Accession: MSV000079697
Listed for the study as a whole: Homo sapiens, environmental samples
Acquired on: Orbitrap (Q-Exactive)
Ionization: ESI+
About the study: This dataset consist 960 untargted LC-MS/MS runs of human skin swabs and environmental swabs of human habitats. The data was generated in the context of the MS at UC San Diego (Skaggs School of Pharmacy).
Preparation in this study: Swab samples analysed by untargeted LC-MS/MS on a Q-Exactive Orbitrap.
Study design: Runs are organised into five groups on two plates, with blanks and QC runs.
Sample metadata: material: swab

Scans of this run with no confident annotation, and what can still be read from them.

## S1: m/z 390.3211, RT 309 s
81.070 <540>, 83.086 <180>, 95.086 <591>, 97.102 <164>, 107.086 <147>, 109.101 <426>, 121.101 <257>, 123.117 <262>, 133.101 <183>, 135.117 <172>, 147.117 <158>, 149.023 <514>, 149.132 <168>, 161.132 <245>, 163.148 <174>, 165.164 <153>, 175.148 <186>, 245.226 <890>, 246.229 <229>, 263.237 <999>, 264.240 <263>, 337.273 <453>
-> Probably MG 18:1;O, C21H40O5, as [M+NH4]+. Confidence 0.77.

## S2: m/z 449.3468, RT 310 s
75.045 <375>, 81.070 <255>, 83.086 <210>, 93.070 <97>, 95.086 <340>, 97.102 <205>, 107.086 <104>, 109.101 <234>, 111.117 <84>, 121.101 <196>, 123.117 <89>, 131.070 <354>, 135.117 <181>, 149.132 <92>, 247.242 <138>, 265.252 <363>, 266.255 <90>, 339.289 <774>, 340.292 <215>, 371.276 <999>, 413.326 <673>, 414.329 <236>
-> Neutral losses: 2 H2O to 413.326. Likely formula C24H48O7 ([M+H]+, ion C24H49O7+). Confidence 0.98.

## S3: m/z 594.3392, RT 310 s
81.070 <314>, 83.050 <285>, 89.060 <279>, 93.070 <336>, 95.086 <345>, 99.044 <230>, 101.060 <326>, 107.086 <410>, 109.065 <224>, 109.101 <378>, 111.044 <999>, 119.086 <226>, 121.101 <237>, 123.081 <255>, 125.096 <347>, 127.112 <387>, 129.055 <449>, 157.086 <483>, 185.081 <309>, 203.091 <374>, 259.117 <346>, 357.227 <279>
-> By mass alone: 111.044 C6H7O2+, 109.101 C8H13+, 107.086 C8H11+, 101.060 C5H9O2+, 95.086 C7H11+, 93.070 C7H9+, 83.050 C5H7O+, 81.070 C6H9+. Formula candidates: C28H53NO10P+ (score 0.48, explains 100%); C30H48N3O9+ (score 0.08, explains 100%). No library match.

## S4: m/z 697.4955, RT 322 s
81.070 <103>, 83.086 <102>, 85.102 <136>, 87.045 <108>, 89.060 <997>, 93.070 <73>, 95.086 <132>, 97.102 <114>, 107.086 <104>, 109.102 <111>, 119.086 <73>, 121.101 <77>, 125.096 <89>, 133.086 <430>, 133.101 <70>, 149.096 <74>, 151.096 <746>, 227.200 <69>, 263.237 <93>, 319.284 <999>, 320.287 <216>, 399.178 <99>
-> By mass alone: 109.102 C8H13+, 107.086 C8H11+, 97.102 C7H13+, 95.086 C7H11+, 89.060 C4H9O2+, 87.045 C4H7O2+, 85.102 C6H13+, 81.070 C6H9+. Commonly read as 89.060 (polyethylene glycol unit), though other structures fit. Formula candidates: C38H69N2O9+ (score 0.11, explains 95%). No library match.

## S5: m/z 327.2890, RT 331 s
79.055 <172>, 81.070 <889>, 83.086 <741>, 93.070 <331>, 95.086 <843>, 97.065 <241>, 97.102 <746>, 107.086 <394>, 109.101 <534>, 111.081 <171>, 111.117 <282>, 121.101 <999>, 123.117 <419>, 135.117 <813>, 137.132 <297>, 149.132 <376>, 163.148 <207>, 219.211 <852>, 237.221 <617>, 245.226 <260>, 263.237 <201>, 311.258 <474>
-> Likely formula C20H38O3 ([M+H]+, ion C20H39O3+). Confidence 0.80.
Possible structures for C20H38O3 [M+H]+ (probability): 2-hydroxybutyl (Z)-hexadec-9-enoate, CCCCCCC=CCCCCCCCC(=O)OCC(O)CC: 0.18; 1-hydroxybutan-2-yl (Z)-hexadec-9-enoate, CCCCCCC=CCCCCCCCC(=O)OC(CC)CO: 0.08; [(2R,3S)-3-hydroxybutan-2-yl] (Z)-hexadec-9-enoate, CCCCCCC=CCCCCCCCC(=O)OC(C)C(C)O: 0.03; none of these: 0.71

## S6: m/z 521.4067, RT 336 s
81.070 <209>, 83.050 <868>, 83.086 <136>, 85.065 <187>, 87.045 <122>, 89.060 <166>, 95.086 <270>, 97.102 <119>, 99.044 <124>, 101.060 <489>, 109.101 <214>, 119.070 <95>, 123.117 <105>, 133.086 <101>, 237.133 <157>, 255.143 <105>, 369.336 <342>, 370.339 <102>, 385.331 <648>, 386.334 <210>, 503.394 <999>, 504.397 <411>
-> By mass alone: 109.101 C8H13+, 101.060 C5H9O2+, 95.086 C7H11+, 89.060 C4H9O2+, 85.065 C5H9O+, 83.086 C6H11+, 83.050 C5H7O+, 81.070 C6H9+. Commonly read as 89.060 (polyethylene glycol unit), though other structures fit. Formula candidates: C28H57O8+ (score 0.54, explains 86%). Top candidate: [M+H]+ of C28H56O8. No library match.

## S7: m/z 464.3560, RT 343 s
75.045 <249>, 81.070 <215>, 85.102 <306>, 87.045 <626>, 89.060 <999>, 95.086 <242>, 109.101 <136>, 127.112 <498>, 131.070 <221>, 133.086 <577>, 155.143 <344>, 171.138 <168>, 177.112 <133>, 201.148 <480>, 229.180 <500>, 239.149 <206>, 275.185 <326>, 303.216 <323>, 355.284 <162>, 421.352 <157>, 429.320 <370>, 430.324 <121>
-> Neutral losses: H2O + NH3 to 429.320, HNCO to 421.352. Tentatively Tetraethylene glycol di(2-ethylhexanoate), CCCCC(CC)C(=O)OCCOCCOCCOCCOC(=O)C(CC)CCCC (C24H46O7, [M+NH4]+). A better scan would help confirm this. Confidence 0.54.
Possible structures for C24H46O7 [M+NH4]+ (probability): Tetraethylene glycol di(2-ethylhexanoate), CCCCC(CC)C(=O)OCCOCCOCCOCCOC(=O)C(CC)CCCC: 0.54; none of these: 0.46
